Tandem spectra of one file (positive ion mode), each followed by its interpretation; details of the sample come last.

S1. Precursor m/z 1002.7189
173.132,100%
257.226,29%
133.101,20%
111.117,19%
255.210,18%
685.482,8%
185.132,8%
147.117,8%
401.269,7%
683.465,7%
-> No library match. No formula scored well. Small ions: 173.132 C13H17+, 147.117 C11H15+, 133.101 C10H13+, 111.117 C8H15+. Elutes at 519 s.

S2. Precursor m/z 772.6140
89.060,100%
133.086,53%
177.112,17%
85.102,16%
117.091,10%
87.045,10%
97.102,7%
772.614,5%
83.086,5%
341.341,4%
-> [M+NH4]+ of C40H82O12; probably CCCCCCCCCCCCCCCCCCOCCOCCOCCOCCOCCOCCOCCOCCOCCOCCOCCO or a near isomer. Elutes at 500 s.
Annotated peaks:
- 772.614 = C40H86NO12+ (precursor)
- 341.341 = C22H45O2+
- 177.112 = C8H17O4+
- 133.086 = C6H13O3+
- 117.091 = C6H13O2+
- 97.102 = C7H13+
- 89.060 = C4H9O2+
- 87.045 = C4H7O2+
- 85.102 = C6H13+
- 83.086 = C6H11+
Possible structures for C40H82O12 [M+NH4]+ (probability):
- CCCCCCCCCCCCCCCCCCOCCOCCOCCOCCOCCOCCOCCOCCOCCOCCOCCO (0.71)
- not listed (0.29)

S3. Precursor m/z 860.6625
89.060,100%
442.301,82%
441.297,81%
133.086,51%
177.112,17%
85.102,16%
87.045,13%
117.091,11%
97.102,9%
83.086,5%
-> Best ion formula, uncertain: C44H94NO14+. Elutes at 496 s.
Annotated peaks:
- 442.301 = C20H44NO9+
- 177.112 = C8H17O4+
- 133.086 = C6H13O3+
- 117.091 = C6H13O2+
- 97.102 = C7H13+
- 89.060 = C4H9O2+
- 87.045 = C4H7O2+
- 85.102 = C6H13+
- 83.086 = C6H11+

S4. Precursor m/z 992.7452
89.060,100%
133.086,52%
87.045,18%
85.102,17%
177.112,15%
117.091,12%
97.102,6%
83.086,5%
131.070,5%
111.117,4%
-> Tentatively CCCCCCCCCCCCCCCCCCOCCOCCOCCOCCOCCOCCOCCOCCOCCOCCOCCOCCOCCOCCOCCOCCO or a related isomer (C50H102O17, [M+NH4]+). Elutes at 492 s.
Annotated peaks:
- 177.112 = C8H17O4+
- 133.086 = C6H13O3+
- 131.070 = C6H11O3+
- 117.091 = C6H13O2+
- 97.102 = C7H13+
- 89.060 = C4H9O2+
- 87.045 = C4H7O2+
- 85.102 = C6H13+
- 83.086 = C6H11+
Possible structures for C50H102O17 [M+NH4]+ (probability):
- CCCCCCCCCCCCCCCCCCOCCOCCOCCOCCOCCOCCOCCOCCOCCOCCOCCOCCOCCOCCOCCOCCO (0.53)
- CC(C)CCCCCCCCCCCCCCCOCCOCCOCCOCCOCCOCCOCCOCCOCCOCCOCCOCCOCCOCCOCCOCCO (0.04)
- not listed (0.43)

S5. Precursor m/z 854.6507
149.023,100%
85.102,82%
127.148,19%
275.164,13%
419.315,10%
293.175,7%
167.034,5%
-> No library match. No formula scored well. Small ions: 127.148 C9H19+, 85.102 C6H13+. Elutes at 503 s.

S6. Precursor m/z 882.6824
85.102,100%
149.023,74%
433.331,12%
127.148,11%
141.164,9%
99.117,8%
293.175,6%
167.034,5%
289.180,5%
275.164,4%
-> Best ion formula, uncertain: C54H92NO8+. This ion alone may not settle the call. Elutes at 521 s.
Annotated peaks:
- 433.331 = C27H45O4+
- 293.175 = C17H25O4+
- 289.180 = C18H25O3+
- 275.164 = C17H23O3+
- 167.034 = C8H7O4+
- 149.023 = C8H5O3+
- 141.164 = C10H21+
- 127.148 = C9H19+
- 99.117 = C7H15+
- 85.102 = C6H13+

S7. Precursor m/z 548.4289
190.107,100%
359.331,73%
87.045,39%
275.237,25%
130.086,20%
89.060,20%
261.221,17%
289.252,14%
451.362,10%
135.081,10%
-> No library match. Formula candidates: C33H58NO5+, score 0.53. Assuming C33H58NO5+: fragment formulas: 359.331 C25H43O+, 289.252 C20H33O+, 275.237 C19H31O+, 261.221 C18H29O+, 190.107 C8H16NO4+, 135.081 C9H11O+, 87.045 C4H7O2+. Elutes at 525 s.

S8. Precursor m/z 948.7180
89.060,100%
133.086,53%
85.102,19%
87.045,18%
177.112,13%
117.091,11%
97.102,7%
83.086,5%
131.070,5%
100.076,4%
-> Ion C48H102NO16+, likely [M+NH4]+ of C48H98O16; structure open. Elutes at 496 s.
Annotated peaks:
- 177.112 = C8H17O4+
- 133.086 = C6H13O3+
- 131.070 = C6H11O3+
- 117.091 = C6H13O2+
- 97.102 = C7H13+
- 89.060 = C4H9O2+
- 87.045 = C4H7O2+
- 85.102 = C6H13+
- 83.086 = C6H11+
Possible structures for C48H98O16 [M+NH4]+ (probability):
- CCCCCCCCCCCCCCCCCCOCCOCCOCCOCCOCCOCCOCCOCCOCCOCCOCCOCCOCCOCCOCCO (0.48)
- not listed (0.52)

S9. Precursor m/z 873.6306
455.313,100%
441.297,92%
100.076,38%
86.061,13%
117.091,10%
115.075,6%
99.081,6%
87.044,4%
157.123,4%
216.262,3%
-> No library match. No formula scored well. Small ions: 117.091 C6H13O2+, 115.075 C6H11O2+, 100.076 C5H10NO+, 99.081 C6H11O+, 86.061 C4H8NO+. Elutes at 525 s.

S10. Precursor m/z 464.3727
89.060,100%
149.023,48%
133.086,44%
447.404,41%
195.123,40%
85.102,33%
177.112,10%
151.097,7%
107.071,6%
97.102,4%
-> Best ion formula, uncertain: C28H50NO4+. This scan alone may not settle the call. Elutes at 512 s.
Annotated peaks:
- 151.097 = C6H15O4+
- 149.023 = C8H5O3+
- 107.071 = C4H11O3+
- 97.102 = C7H13+
- 85.102 = C6H13+
Possible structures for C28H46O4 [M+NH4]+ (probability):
- Didecyl phthalate, CCCCCCCCCCOC(=O)c1ccccc1C(=O)OCCCCCCCCCC (0.09)
- 2-(15-methyl-6-propylhexadecan-7-yl)oxycarbonylbenzoic acid, CCCCCC(CCC)C(CCCCCCCC(C)C)OC(=O)c1ccccc1C(=O)O (0.03)
- 2-(6-propylheptadecan-7-yloxycarbonyl)benzoic acid, CCCCCCCCCCC(OC(=O)c1ccccc1C(=O)O)C(CCC)CCCCC (0.03)
- not listed (0.85)

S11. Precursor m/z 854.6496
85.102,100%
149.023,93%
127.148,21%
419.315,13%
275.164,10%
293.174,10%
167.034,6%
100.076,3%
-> Tentatively Diisononyl phthalate, CC(C)CCCCCCOC(=O)c1ccccc1C(=O)OCCCCCCC(C)C or a related isomer (C26H42O4, [2M+NH4]+). This ion alone may not settle the call. Elutes at 497 s.
Annotated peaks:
- 419.315 = C26H43O4+
- 293.174 = C17H25O4+
- 275.164 = C17H23O3+
- 167.034 = C8H7O4+
- 149.023 = C8H5O3+
- 127.148 = C9H19+
- 85.102 = C6H13+

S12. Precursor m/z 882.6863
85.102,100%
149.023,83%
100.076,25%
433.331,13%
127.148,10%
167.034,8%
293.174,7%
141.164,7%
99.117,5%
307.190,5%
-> Best ion formula, uncertain: C54H92NO8+. This ion alone may not settle the call. Elutes at 512 s.
Annotated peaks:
- 433.331 = C27H45O4+
- 307.190 = C18H27O4+
- 293.174 = C17H25O4+
- 167.034 = C8H7O4+
- 149.023 = C8H5O3+
- 141.164 = C10H21+
- 127.148 = C9H19+
- 100.076 = C5H10NO+
- 99.117 = C7H15+
- 85.102 = C6H13+

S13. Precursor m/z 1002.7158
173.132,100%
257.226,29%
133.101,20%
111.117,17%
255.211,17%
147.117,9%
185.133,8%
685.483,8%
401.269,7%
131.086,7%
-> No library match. No formula scored well. Small ions: 173.132 C13H17+, 147.117 C11H15+, 133.101 C10H13+, 131.086 C10H11+, 111.117 C8H15+. Elutes at 520 s.

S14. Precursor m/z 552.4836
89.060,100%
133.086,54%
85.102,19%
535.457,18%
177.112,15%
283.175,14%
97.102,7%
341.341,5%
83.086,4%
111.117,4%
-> [M+NH4]+ of C30H62O7; probably CCCCCCCCCCCCCCCCCCOCCOCCOCCOCCOCCOCCO or a near isomer. Elutes at 510 s.
Annotated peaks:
- 535.457 = C30H63O7+ loss of NH3
- 283.175 = C12H27O7+
- 97.102 = C7H13+
- 85.102 = C6H13+
- 83.086 = C6H11+
Possible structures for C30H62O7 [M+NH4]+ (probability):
- CCCCCCCCCCCCCCCCCCOCCOCCOCCOCCOCCOCCO (0.71)
- not listed (0.29)

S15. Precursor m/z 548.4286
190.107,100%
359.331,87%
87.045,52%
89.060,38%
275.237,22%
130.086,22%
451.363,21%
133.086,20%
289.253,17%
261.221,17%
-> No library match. No formula scored well. Small ions: 133.086 C6H13O3+, 130.086 C6H12NO2+, 89.060 C4H9O2+, 87.045 C4H7O2+. Often a marker: 133.086 (polyethylene glycol unit), 89.060 (polyethylene glycol unit); isomers are possible. Elutes at 519 s.

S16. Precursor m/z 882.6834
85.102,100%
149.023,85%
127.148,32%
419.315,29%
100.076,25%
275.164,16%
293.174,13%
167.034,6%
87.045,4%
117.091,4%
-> Ion C54H92NO8+, likely [2M+NH4]+ of C27H44O4; structure open. This ion alone may not settle the call. Elutes at 500 s.
Annotated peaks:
- 419.315 = C26H43O4+
- 293.174 = C17H25O4+
- 275.164 = C17H23O3+
- 167.034 = C8H7O4+
- 149.023 = C8H5O3+
- 127.148 = C9H19+
- 117.091 = C6H13O2+
- 100.076 = C5H10NO+
- 87.045 = C4H7O2+
- 85.102 = C6H13+

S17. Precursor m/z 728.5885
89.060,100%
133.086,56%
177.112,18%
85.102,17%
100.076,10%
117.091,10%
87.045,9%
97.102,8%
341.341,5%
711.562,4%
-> Tentatively CCCCCCCCCCCCCCCCCCOCCOCCOCCOCCOCCOCCOCCOCCOCCOCCO or a related isomer (C38H78O11, [M+NH4]+). Elutes at 503 s.
Annotated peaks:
- 711.562 = C38H79O11+ loss of NH3
- 341.341 = C22H45O2+
- 117.091 = C6H13O2+
- 97.102 = C7H13+
- 87.045 = C4H7O2+
- 85.102 = C6H13+
Possible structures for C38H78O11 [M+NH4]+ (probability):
- CCCCCCCCCCCCCCCCCCOCCOCCOCCOCCOCCOCCOCCOCCOCCOCCO (0.53)
- not listed (0.47)

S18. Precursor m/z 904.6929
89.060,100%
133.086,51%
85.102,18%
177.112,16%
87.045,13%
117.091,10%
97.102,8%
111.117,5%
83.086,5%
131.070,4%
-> Ion C46H98NO15+, likely [M+NH4]+ of C46H94O15; structure open. Likely class: Organooxygen compounds. Elutes at 495 s.
Annotated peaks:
- 177.112 = C8H17O4+
- 133.086 = C6H13O3+
- 117.091 = C6H13O2+
- 111.117 = C8H15+
- 97.102 = C7H13+
- 89.060 = C4H9O2+
- 87.045 = C4H7O2+
- 85.102 = C6H13+
- 83.086 = C6H11+
Possible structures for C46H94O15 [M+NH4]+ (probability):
- CCCCCCCCCCCCCCCCCCOCCOCCOCCOCCOCCOCCOCCOCCOCCOCCOCCOCCOCCOCCO (0.48)
- not listed (0.52)

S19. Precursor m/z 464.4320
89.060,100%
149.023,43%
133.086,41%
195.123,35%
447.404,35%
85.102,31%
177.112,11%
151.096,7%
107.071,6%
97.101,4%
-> Tentatively 2-[2-[2-(2-octadecoxyethoxy)ethoxy]ethoxy]ethanol, CCCCCCCCCCCCCCCCCCOCCOCCOCCOCCO or a related isomer (C26H54O5, [M+NH4]+). Likely class: Organooxygen compounds. Elutes at 512 s.
Annotated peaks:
- 447.404 = C26H55O5+ loss of NH3
- 195.123 = C8H19O5+
- 151.096 = C6H15O4+
- 107.071 = C4H11O3+
- 97.101 = C7H13+
- 85.102 = C6H13+
Possible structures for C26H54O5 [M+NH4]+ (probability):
- 2-[2-[2-(2-octadecoxyethoxy)ethoxy]ethoxy]ethanol, CCCCCCCCCCCCCCCCCCOCCOCCOCCOCCO (0.68)
- not listed (0.32)

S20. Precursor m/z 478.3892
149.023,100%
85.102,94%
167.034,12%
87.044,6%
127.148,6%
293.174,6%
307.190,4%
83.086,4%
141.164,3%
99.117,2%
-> Ion C29H52NO4+, likely [M+NH4]+ of C29H48O4; structure open. Likely class: Benzene and substituted derivatives. Elutes at 505 s.
Annotated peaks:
- 307.190 = C18H27O4+ loss of C11H25N
- 293.174 = C17H25O4+ loss of C12H27N
- 167.034 = C8H7O4+
- 149.023 = C8H5O3+
- 127.148 = C9H19+
- 87.044 = C4H7O2+
- 85.102 = C6H13+

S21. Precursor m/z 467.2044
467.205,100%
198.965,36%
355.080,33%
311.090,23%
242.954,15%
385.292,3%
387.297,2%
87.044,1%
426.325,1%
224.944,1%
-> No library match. Formula candidates: C20H36O10P+, score 0.58. If right, neutral C20H35O10P, [M+H]+. Assuming C20H36O10P+: fragments: 355.080 C12H20O10P+, 311.090 C11H20O8P+, 242.954 C4H4O10P+, 198.965 C3H4O8P+. Elutes at 496 s.

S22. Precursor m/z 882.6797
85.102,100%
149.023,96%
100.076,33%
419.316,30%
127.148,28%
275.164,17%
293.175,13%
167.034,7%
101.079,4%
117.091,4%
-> Ion C54H92NO8+, likely [2M+NH4]+ of C27H44O4; structure open. This ion alone may not settle the call. Elutes at 502 s.
Annotated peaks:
- 419.316 = C26H43O4+
- 293.175 = C17H25O4+
- 275.164 = C17H23O3+
- 167.034 = C8H7O4+
- 149.023 = C8H5O3+
- 127.148 = C9H19+
- 117.091 = C6H13O2+
- 100.076 = C5H10NO+
- 85.102 = C6H13+

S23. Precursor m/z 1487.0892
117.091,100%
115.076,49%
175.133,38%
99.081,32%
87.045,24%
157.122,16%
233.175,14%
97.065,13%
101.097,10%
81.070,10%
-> Ion C75H156NO26+, likely [M+NH4]+ of C75H152O26; structure open. Elutes at 499 s.
Annotated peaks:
- 233.175 = C12H25O4+
- 175.133 = C9H19O3+
- 157.122 = C9H17O2+
- 117.091 = C6H13O2+
- 115.076 = C6H11O2+
- 101.097 = C6H13O+
- 99.081 = C6H11O+
- 97.065 = C6H9O+
- 87.045 = C4H7O2+
- 81.070 = C6H9+
Possible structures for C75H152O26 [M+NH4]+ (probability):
- CC(O)COC(C)COC(C)COC(C)COC(C)COC(C)COC(C)COC(C)COC(C)COC(C)COC(C)COC(C)COC(C)COC(C)COC(C)COC(C)COC(C)COC(C)COC(C)COC(C)COC(C)COC(C)COC(C)COC(C)COC(C)CO (0.49)
- not listed (0.51)

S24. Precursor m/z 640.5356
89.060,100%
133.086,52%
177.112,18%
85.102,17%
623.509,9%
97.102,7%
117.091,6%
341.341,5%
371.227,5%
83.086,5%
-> Tentatively CCCCCCCCCCCCCCCCCCOCCOCCOCCOCCOCCOCCOCCOCCO or a related isomer (C34H70O9, [M+NH4]+). Elutes at 501 s.
Annotated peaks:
- 623.509 = C34H71O9+ loss of NH3
- 371.227 = C16H35O9+
- 341.341 = C22H45O2+
- 117.091 = C6H13O2+
- 97.102 = C7H13+
- 85.102 = C6H13+
- 83.086 = C6H11+
Possible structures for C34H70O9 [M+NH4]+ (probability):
- CCCCCCCCCCCCCCCCCCOCCOCCOCCOCCOCCOCCOCCOCCO (0.63)
- not listed (0.37)

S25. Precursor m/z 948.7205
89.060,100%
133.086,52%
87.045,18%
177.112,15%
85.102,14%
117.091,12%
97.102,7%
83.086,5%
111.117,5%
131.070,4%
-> Ion C48H102NO16+, likely [M+NH4]+ of C48H98O16; structure open. Elutes at 495 s.
Annotated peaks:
- 177.112 = C8H17O4+
- 133.086 = C6H13O3+
- 131.070 = C6H11O3+
- 117.091 = C6H13O2+
- 111.117 = C8H15+
- 97.102 = C7H13+
- 89.060 = C4H9O2+
- 87.045 = C4H7O2+
- 85.102 = C6H13+
- 83.086 = C6H11+
Possible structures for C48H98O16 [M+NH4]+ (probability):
- CCCCCCCCCCCCCCCCCCOCCOCCOCCOCCOCCOCCOCCOCCOCCOCCOCCOCCOCCOCCOCCO (0.48)
- not listed (0.52)

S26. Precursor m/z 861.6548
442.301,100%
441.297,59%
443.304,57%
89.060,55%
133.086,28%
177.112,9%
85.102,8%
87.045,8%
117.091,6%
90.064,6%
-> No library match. No formula scored well. Small ions: 133.086 C6H13O3+, 117.091 C6H13O2+, 89.060 C4H9O2+, 87.045 C4H7O2+, 85.102 C6H13+. Often a marker: 133.086 (polyethylene glycol unit), 89.060 (polyethylene glycol unit); isomers are possible. Elutes at 498 s.

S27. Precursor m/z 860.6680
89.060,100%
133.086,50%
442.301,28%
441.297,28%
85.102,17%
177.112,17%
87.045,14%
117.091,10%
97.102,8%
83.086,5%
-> Best ion formula, uncertain: C44H94NO14+. Elutes at 492 s.
Annotated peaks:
- 442.301 = C20H44NO9+
- 177.112 = C8H17O4+
- 133.086 = C6H13O3+
- 117.091 = C6H13O2+
- 97.102 = C7H13+
- 89.060 = C4H9O2+
- 87.045 = C4H7O2+
- 85.102 = C6H13+
- 83.086 = C6H11+

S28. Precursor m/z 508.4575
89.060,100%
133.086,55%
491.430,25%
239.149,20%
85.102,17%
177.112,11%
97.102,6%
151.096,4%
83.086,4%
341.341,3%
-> Tentatively 2-[2-[2-[2-(2-octadecoxyethoxy)ethoxy]ethoxy]ethoxy]ethanol, CCCCCCCCCCCCCCCCCCOCCOCCOCCOCCOCCO or a related isomer (C28H58O6, [M+NH4]+). Likely class: Organooxygen compounds. Elutes at 507 s.
Annotated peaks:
- 491.430 = C28H59O6+ loss of NH3
- 239.149 = C10H23O6+
- 151.096 = C6H15O4+
- 97.102 = C7H13+
- 85.102 = C6H13+
- 83.086 = C6H11+
Possible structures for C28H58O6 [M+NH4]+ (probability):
- 2-[2-[2-[2-(2-octadecoxyethoxy)ethoxy]ethoxy]ethoxy]ethanol, CCCCCCCCCCCCCCCCCCOCCOCCOCCOCCOCCO (0.60)
- not listed (0.40)

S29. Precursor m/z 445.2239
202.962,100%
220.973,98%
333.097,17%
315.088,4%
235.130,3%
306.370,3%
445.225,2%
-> Likely Docusate, CCCCC(CC)COC(=O)CC(C(=O)OCC(CC)CCCC)S(=O)(=O)O (C20H38O7S, [M+Na]+). Likely class: Fatty Acyls. Elutes at 496 s.
Annotated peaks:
- 445.225 = C20H38NaO7S+ (precursor)
- 333.097 = C12H22NaO7S+ loss of C8H16
- 315.088 = C12H20NaO6S+ loss of C8H18O
- 220.973 = C4H6NaO7S+
- 202.962 = C4H4NaO6S+
Possible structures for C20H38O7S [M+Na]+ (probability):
- Docusate, CCCCC(CC)COC(=O)CC(C(=O)OCC(CC)CCCC)S(=O)(=O)O (0.90)
- not listed (0.10)

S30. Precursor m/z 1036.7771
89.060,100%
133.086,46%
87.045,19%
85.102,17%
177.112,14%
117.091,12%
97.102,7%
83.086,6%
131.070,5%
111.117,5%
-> Ion C52H110NO18+, likely [M+NH4]+ of C52H106O18; structure open. Elutes at 492 s.
Annotated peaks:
- 177.112 = C8H17O4+
- 133.086 = C6H13O3+
- 131.070 = C6H11O3+
- 117.091 = C6H13O2+
- 111.117 = C8H15+
- 97.102 = C7H13+
- 89.060 = C4H9O2+
- 87.045 = C4H7O2+
- 85.102 = C6H13+
- 83.086 = C6H11+
Possible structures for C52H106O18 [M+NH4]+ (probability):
- CCCCCCCCCCCCCCCCCCOCCOCCOCCOCCOCCOCCOCCOCCOCCOCCOCCOCCOCCOCCOCCOCCOCCO (0.48)
- not listed (0.52)

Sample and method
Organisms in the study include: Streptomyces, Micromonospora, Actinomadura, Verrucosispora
Instrument: Q Exactive
This injection: strain: PTE-002; extract: ethyl acetate; medium: medium A1; time: 7 days; method: Q Exactive, C18, positive mode; material: bacterial culture crude extract
Study: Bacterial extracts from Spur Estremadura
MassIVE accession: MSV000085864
